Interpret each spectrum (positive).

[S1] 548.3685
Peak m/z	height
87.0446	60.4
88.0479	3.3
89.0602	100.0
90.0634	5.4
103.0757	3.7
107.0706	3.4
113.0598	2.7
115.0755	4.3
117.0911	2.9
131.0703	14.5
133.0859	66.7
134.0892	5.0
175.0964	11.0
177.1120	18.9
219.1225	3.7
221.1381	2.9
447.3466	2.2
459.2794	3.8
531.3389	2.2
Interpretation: Candidate ion formulas, none certain: C28H55NO7P+ 0.14. Fragments with one fitting formula: 89.0602 C4H9O2+, 87.0446 C4H7O2+. Often a marker: 89.0602 (polyethylene glycol unit); isomers are possible. RT 2.7 min.

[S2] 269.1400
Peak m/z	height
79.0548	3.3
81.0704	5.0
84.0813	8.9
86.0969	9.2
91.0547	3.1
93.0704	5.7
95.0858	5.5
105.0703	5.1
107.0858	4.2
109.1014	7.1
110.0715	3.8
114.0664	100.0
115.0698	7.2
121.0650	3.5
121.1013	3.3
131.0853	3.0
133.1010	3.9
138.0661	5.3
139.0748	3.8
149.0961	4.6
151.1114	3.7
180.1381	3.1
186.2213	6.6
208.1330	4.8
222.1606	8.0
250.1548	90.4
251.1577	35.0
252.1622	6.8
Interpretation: Fragments with one fitting formula: 138.0661 C6H8N3O+, 109.1014 C8H13+, 105.0703 C8H9+, 95.0858 C7H11+, 93.0704 C7H9+, 86.0969 C5H12N+, 84.0813 C5H10N+, 81.0704 C6H9+. RT 2.7 min.

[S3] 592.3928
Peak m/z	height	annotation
79.0548	3.5
81.0340	4.6	C5H5O+
83.0496	3.4
87.0446	56.2	C4H7O2+
88.0479	2.8
89.0602	100.0	C4H9O2+
90.0635	5.7
91.0546	2.1
95.0495	3.2
103.0757	3.0
107.0706	2.9
113.0599	3.7
115.0755	5.4	C6H11O2+
117.0911	3.8
131.0703	13.4	C6H11O3+
133.0859	66.4
134.0893	5.5
175.0965	9.1	C8H15O4+
177.1120	19.6	C8H17O4+
178.1154	2.1
219.1219	3.1
221.1381	3.1
447.3465	2.6
503.3058	3.2
575.3648	2.0
Interpretation: Ion C26H58NO13+, likely [M+NH4]+ of C26H54O13; structure open. RT 2.8 min.
Possible structures for C26H54O13 [M+NH4]+ (probability): CCOCCOCCOCCOCCOCCOCCOCCOCCOCCOCCOCCOCCO, p=0.43; OCCOCCOCCOCCOCCOCCCCOCCOCCOCCOCCOCCOCCO, p=0.05; none of these, p=0.52

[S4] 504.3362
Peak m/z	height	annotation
86.0969	5.9
87.0446	63.9	C4H7O2+
88.0479	3.3
89.0602	100.0	C4H9O2+
90.0635	5.9
103.0757	4.1	C5H11O2+
107.0706	2.8
113.0599	2.9
115.0755	3.8
117.0911	2.7
120.0808	2.8
131.0703	17.0	C6H11O3+
133.0859	67.7
134.0892	6.0
166.0861	6.4	C9H12NO2+
175.0963	14.4	C8H15O4+
177.1120	19.3	C8H17O4+
178.1154	2.1
185.1646	5.8
213.1594	4.1
219.1223	4.3	C10H19O5+
221.1379	3.1
270.1808	5.3
283.1745	2.5
341.2179	2.3
415.2531	3.5
447.3457	2.1
487.3116	2.7
Interpretation: Tentatively CCOCCOCCOCCOCCOCCOCCOCCOCCOCCOCCO (C22H46O11, [M+NH4]+). RT 2.6 min.
Possible structures for C22H46O11 [M+NH4]+ (probability): CCOCCOCCOCCOCCOCCOCCOCCOCCOCCOCCO, p=0.60; OCCOCCOCCOCCOCCCCOCCOCCOCCOCCOCCO, p=0.03; none of these, p=0.37

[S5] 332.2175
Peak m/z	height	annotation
86.0969	46.4	C5H12N+
87.0447	2.1
87.0558	7.0	C3H7N2O+
87.1003	2.8
128.1071	3.7
132.1019	7.7	C6H14NO2+
173.1284	100.0	C8H17N2O2+
174.1320	11.6
201.1232	26.2	C9H17N2O3+
202.1267	3.1
219.1338	7.4	C9H19N2O4+
245.1850	2.1
273.0760	3.8
Interpretation: Tentatively Ser-Ile-Leu, CCC(C)C(NC(=O)C(N)CO)C(=O)NC(CC(C)C)C(=O)O or a related isomer (C15H29N3O5, [M+H]+). RT 2.4 min.
Possible structures for C15H29N3O5 [M+H]+ (probability): Ser-Ile-Ile, CCC(C)C(NC(=O)C(NC(=O)C(N)CO)C(C)CC)C(=O)O, p=0.16; Ser-Ile-Leu, CCC(C)C(NC(=O)C(N)CO)C(=O)NC(CC(C)C)C(=O)O, p=0.10; Ser-Leu-Leu, CC(C)CC(NC(=O)C(CC(C)C)NC(=O)C(N)CO)C(=O)O, p=0.04; Ser-Leu-Ile, CCC(C)C(NC(=O)C(CC(C)C)NC(=O)C(N)CO)C(=O)O, p=0.04; none of these, p=0.66

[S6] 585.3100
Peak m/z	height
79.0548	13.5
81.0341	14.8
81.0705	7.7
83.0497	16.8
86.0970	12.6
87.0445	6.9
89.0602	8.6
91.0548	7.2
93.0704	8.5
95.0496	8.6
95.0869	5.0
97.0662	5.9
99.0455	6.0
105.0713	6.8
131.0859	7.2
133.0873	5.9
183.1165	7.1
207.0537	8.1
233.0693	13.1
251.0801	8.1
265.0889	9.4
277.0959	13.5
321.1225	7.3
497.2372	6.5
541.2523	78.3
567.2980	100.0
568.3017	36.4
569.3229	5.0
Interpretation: Fragments with one fitting formula: 131.0859 C10H11+, 95.0496 C6H7O+, 93.0704 C7H9+, 91.0548 C7H7+, 89.0602 C4H9O2+, 87.0445 C4H7O2+, 86.0970 C5H12N+, 83.0497 C5H7O+, 81.0705 C6H9+, 81.0341 C5H5O+, 79.0548 C6H7+. RT 2.3 min.

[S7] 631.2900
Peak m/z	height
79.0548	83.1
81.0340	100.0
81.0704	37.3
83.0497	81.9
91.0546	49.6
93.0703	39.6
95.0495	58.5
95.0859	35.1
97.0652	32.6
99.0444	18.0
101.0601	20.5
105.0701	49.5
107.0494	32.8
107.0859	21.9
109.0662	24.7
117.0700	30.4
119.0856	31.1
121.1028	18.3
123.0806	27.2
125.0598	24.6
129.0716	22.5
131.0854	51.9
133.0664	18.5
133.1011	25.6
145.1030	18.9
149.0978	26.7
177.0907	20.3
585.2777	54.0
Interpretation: Fragments with one fitting formula: 131.0854 C10H11+, 119.0856 C9H11+, 117.0700 C9H9+, 107.0859 C8H11+, 107.0494 C7H7O+, 105.0701 C8H9+, 101.0601 C5H9O2+, 99.0444 C5H7O2+, 97.0652 C6H9O+, 95.0859 C7H11+, 95.0495 C6H7O+, 93.0703 C7H9+, 91.0546 C7H7+, 83.0497 C5H7O+, 81.0704 C6H9+, 81.0340 C5H5O+, 79.0548 C6H7+. Often a marker: 91.0546 (benzyl or tropylium); isomers are possible. RT 2.4 min.

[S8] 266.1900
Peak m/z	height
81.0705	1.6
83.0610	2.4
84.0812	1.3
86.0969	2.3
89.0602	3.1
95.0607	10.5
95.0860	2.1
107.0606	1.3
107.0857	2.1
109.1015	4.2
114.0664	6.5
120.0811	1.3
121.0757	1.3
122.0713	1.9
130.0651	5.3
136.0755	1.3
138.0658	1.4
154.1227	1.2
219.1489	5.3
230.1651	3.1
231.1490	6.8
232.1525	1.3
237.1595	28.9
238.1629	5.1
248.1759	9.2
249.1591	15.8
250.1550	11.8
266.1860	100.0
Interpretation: Fragments with one fitting formula: 130.0651 C9H8N+, 109.1015 C8H13+, 107.0857 C8H11+, 95.0860 C7H11+, 89.0602 C4H9O2+, 86.0969 C5H12N+, 81.0705 C6H9+. Often a marker: 130.0651 (indole methylene); isomers are possible. RT 2.6 min.

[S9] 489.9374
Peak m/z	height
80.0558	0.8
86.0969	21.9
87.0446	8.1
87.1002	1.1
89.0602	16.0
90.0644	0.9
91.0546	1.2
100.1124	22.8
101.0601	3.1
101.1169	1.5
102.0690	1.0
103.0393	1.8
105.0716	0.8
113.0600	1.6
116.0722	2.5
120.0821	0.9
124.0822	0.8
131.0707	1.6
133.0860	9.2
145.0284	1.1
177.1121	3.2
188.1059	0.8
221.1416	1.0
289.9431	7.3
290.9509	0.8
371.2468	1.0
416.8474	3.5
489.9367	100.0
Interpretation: Fragments with one fitting formula: 131.0707 C6H11O3+, 113.0600 C6H9O2+, 103.0393 C4H7O3+, 101.0601 C5H9O2+, 100.1124 C6H14N+, 91.0546 C7H7+, 89.0602 C4H9O2+, 87.0446 C4H7O2+, 86.0969 C5H12N+. Often a marker: 89.0602 (polyethylene glycol unit), 86.0969 (leucine or isoleucine immonium); isomers are possible. RT 2.8 min.

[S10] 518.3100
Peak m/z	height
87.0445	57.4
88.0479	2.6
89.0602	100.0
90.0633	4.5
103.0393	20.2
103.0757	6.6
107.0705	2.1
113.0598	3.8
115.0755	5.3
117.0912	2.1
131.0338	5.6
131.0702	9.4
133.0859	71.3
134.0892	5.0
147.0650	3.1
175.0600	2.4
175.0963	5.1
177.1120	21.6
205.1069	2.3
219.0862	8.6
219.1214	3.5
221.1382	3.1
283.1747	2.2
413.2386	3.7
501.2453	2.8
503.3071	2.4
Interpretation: Candidate ion formulas, none certain: C29H44NO7+ 0.78. Assuming C29H44NO7+: fragments: 219.0862 C9H15O6+, 175.0963 C8H15O4+, 131.0702 C6H11O3+, 131.0338 C5H7O4+, 115.0755 C6H11O2+, 103.0757 C5H11O2+, 103.0393 C4H7O3+, 87.0445 C4H7O2+. RT 2.5 min.

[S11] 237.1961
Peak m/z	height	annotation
81.0704	5.6	C6H9+
82.0657	8.5	C5H8N+
83.0860	2.7
84.0813	58.3	C5H10N+
85.0846	3.1
86.0969	39.3	C5H12N+
87.1002	2.7
89.0602	36.3
91.0546	4.1	C7H7+
93.0704	2.7
95.0860	5.2	C7H11+
105.0701	10.1	C8H9+
107.0859	3.1
109.1017	3.7	C8H13+
121.1014	2.8
122.0601	17.2	C7H8NO+
123.0802	2.8
133.0859	16.5
135.1170	3.0
137.0962	3.7	C9H13O+
152.1068	10.2	C9H14NO+ (loss of C5H11N)
164.1069	81.7	C10H14NO+ (loss of C4H11N)
165.1104	11.1
179.1063	4.3
219.1854	8.4	C14H23N2+ (loss of H2O)
220.1694	67.8	C14H22NO+ (loss of NH3)
221.1732	14.2
237.1959	100.0	C14H25N2O+ (precursor)
Interpretation: Ion C14H25N2O+, likely [M+H]+ of C14H24N2O; structure open. RT 2.7 min.

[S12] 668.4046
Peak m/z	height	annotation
79.0548	23.4	C6H7+
81.0340	33.6	C5H5O+
81.0704	12.3	C6H9+
83.0497	24.7	C5H7O+
87.0446	100.0	C4H7O2+
89.0602	50.5	C4H9O2+
91.0546	15.3	C7H7+
93.0703	13.0	C7H9+
95.0496	21.5	C6H7O+
95.0859	11.2	C7H11+
97.0652	12.1	C6H9O+
101.0600	6.2	C5H9O2+
105.0702	15.2	C8H9+
107.0494	9.9	C7H7O+
107.0858	6.9	C8H11+
109.0649	6.2	C7H9O+
113.0599	23.4	C6H9O2+
117.0701	8.0	C9H9+
119.0857	8.0	C9H11+
123.0807	8.9	C8H11O+
125.0597	6.7	C7H9O2+
129.0699	6.8	C10H9+
131.0704	11.4	C6H11O3+
131.0854	15.2	C10H11+
133.0859	31.4
133.1028	6.6
149.0961	6.8	C10H13O+
177.1145	8.7
Interpretation: Ion C28H62NO16+, likely [M+NH4]+ of C28H58O16; structure open. A better scan would help confirm this. RT 2.4 min.

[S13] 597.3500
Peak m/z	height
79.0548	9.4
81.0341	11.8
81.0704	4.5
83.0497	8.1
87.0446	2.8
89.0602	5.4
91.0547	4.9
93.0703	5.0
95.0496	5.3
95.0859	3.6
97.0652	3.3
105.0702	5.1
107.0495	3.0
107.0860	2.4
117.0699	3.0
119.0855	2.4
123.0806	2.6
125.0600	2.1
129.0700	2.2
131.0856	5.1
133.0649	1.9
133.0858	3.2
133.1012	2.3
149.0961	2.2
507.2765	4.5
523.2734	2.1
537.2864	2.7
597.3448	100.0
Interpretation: Fragments with one fitting formula: 131.0856 C10H11+, 129.0700 C10H9+, 125.0600 C7H9O2+, 119.0855 C9H11+, 117.0699 C9H9+, 107.0860 C8H11+, 107.0495 C7H7O+, 105.0702 C8H9+, 97.0652 C6H9O+, 95.0859 C7H11+, 95.0496 C6H7O+, 93.0703 C7H9+, 91.0547 C7H7+, 89.0602 C4H9O2+, 87.0446 C4H7O2+, 83.0497 C5H7O+, 81.0704 C6H9+, 81.0341 C5H5O+, 79.0548 C6H7+. Often a marker: 91.0547 (benzyl or tropylium), 89.0602 (polyethylene glycol unit); isomers are possible. RT 2.8 min.

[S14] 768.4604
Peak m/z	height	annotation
79.0548	31.6	C6H7+
81.0340	49.6	C5H5O+
81.0704	17.4	C6H9+
83.0497	28.1	C5H7O+
87.0445	21.0	C4H7O2+
89.0602	100.0	C4H9O2+
91.0546	21.2	C7H7+
93.0703	16.4	C7H9+
95.0496	23.6	C6H7O+
95.0859	13.0	C7H11+
97.0652	13.4	C6H9O+
105.0701	20.7	C8H9+
107.0494	13.9	C7H7O+
107.0858	9.4	C8H11+
109.0651	8.5	C7H9O+
117.0700	11.7	C9H9+
119.0856	11.7	C9H11+
123.0806	11.0	C8H11O+
125.0597	9.8	C7H9O2+
129.0699	9.4	C10H9+
131.0855	21.5	C10H11+
133.0650	7.6	C9H9O+
133.0859	66.5
133.1006	10.7
149.0960	9.5	C10H13O+
157.1011	8.9	C12H13+
177.1121	19.8	C8H17O4+
205.1066	15.0	C9H17O5+
Interpretation: Tentative composition C33H70NO18+. A better scan would help confirm this. RT 2.9 min.
Possible structures for C33H66O18 [M+NH4]+ (probability): O=C(O)CCOCCOCCOCCOCCOCCOCCOCCOCCOCCOCCOCCOCCOCCOCCOCCO, p=0.11; COC(=O)COCCOCCOCCOCCOCCOCCOCCOCCOCCOCCOCCOCCOCCOCCOCCO, p=0.09; none of these, p=0.80

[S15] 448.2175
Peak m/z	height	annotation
86.0969	2.2
87.0445	4.3	C4H7O2+
89.0602	15.3	C4H9O2+
133.0860	8.7
149.0232	10.2	C8H5O3+
177.1121	2.4
193.0495	100.0	C10H9O4+
194.0528	12.9
237.0755	27.1	C12H13O5+
238.0790	4.4
281.1023	3.3
Interpretation: Tentatively O=C(OCCOCCOCCO)c1ccc(C(=O)OCCOCCOCCO)cc1 or a related isomer (C20H30O10, [M+NH4]+). Likely class: Benzene and substituted derivatives. RT 2.9 min.
Possible structures for C20H30O10 [M+NH4]+ (probability): O=C(OCCOCCOCCO)c1ccc(C(=O)OCCOCCOCCO)cc1, p=0.18; O=C(OCCOCCOCCO)c1ccccc1C(=O)OCCOCCOCCO, p=0.15; none of these, p=0.67

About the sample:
Organism or sample type: Homo sapiens
MS platform: Q Exactive
Preparation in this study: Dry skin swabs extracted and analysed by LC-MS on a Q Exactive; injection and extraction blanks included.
Time: 12 days since placement
Clinical group: post rupture
Material: skin swab, left hip (dry swab)
Title: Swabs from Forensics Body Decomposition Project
